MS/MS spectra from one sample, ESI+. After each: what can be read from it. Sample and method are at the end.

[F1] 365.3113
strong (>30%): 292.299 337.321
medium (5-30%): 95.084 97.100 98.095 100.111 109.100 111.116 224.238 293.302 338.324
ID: Formula candidates: C22H41N2O2+, score 0.17. Low-mass fragments fit 111.116 C8H15+, 100.111 C6H14N+, 98.095 C6H12N+, 97.100 C7H13+. Retention 13.7 min.

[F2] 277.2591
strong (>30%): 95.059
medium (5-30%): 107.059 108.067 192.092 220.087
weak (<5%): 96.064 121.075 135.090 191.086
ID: Formula candidates: C18H33N2+, score 0.12. Retention 14.0 min.

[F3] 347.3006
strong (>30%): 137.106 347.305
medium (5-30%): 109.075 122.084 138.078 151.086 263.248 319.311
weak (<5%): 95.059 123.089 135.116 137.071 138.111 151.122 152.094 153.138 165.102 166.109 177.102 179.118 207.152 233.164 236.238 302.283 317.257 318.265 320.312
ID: Formula candidates: C22H39N2O+, score 0.12. Retention 13.9 min.

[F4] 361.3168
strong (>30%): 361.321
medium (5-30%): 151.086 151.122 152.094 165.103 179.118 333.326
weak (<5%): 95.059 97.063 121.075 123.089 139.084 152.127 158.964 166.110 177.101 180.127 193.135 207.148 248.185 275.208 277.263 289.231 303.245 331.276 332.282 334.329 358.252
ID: Formula candidates: C23H41N2O+, score 0.16. Retention 14.2 min.

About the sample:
Source: Photorhabdus or Xenorhabdus
Mass spectrometer: impact
Preparation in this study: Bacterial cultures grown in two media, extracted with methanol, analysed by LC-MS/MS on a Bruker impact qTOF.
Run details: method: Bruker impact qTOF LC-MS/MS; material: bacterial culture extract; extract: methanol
Study: PhotoXeno Thai screen
Keywords: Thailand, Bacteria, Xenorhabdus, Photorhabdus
